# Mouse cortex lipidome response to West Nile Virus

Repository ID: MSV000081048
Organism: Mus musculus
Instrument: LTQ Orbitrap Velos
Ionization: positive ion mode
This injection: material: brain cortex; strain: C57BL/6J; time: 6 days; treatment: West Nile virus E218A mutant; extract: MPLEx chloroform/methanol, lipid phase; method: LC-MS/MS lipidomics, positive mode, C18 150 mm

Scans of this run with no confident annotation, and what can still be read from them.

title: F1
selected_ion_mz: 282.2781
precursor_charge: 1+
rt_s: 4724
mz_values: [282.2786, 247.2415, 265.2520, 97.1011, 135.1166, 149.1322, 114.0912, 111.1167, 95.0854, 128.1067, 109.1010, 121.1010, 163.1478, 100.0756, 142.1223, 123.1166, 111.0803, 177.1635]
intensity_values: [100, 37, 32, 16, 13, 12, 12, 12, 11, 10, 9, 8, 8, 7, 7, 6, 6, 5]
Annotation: A weak lead: FA 18:1 amide, C18H35NO, [M+H]+.
Peaks: 282.2786 = C18H36NO+ (precursor); 265.2520 = C18H33O+ loss of NH3; 247.2415 = C18H31+ loss of H2O + NH3; 149.1322 = C11H17+; 142.1223 = C8H16NO+; 135.1166 = C10H15+; 128.1067 = C7H14NO+; 123.1166 = C9H15+; 121.1010 = C9H13+; 114.0912 = C6H12NO+; 111.1167 = C8H15+; 111.0803 = C7H11O+; 109.1010 = C8H13+; 100.0756 = C5H10NO+; 97.1011 = C7H13+; 95.0854 = C7H11+

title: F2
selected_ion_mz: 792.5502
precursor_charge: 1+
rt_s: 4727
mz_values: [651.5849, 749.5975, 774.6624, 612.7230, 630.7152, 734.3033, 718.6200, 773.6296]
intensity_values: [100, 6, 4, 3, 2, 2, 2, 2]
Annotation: Ion formula C45H79NO8P+; adduct and structure open. This scan alone may not settle the call.

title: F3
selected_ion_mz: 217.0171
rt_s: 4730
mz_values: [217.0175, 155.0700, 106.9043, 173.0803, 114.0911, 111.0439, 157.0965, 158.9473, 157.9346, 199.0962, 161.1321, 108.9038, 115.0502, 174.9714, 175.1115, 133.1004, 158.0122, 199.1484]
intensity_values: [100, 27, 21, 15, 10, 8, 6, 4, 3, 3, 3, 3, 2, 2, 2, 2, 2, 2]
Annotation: Small ions: 111.0439 C6H7O2+. No formula scored well. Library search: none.

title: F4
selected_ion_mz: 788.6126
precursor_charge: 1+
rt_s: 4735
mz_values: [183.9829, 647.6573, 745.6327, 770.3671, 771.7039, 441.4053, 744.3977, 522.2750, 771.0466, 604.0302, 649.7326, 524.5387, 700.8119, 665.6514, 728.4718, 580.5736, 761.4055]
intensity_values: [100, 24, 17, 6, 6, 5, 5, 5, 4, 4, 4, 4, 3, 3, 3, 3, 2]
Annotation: Tentative composition C44H87NO8P+.

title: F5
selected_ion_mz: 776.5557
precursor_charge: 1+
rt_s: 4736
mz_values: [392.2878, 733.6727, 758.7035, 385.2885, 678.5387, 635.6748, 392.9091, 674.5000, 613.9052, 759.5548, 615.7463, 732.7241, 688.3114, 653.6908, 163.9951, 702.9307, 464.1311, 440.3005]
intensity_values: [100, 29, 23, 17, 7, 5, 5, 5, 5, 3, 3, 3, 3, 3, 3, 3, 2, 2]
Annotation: Tentative composition C45H79NO7P+.

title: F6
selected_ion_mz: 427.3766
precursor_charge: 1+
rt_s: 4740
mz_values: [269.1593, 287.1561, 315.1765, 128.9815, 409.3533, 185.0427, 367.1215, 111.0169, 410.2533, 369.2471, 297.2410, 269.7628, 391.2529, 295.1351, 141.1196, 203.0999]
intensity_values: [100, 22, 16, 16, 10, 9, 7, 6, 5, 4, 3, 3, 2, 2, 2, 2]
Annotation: Ion formula C26H51O4+; adduct and structure open. This scan alone may not settle the call. Much of the strong signal is not assigned to this ion.

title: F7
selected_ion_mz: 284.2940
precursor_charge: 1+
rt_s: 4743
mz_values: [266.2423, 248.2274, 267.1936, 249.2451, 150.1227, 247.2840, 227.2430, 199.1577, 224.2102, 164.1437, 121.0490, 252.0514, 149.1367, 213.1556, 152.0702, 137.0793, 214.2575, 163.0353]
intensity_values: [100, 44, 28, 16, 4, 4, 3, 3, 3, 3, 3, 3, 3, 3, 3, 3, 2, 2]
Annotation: Tentative composition C18H38NO+.

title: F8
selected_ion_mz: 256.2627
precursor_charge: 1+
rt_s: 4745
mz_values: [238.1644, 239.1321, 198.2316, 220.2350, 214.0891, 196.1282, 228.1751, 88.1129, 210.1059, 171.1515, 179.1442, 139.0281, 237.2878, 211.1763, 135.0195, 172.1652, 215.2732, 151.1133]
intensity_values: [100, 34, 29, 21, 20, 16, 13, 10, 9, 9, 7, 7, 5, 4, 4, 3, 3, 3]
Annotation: Tentative composition C16H34NO+. This scan alone may not settle the call.
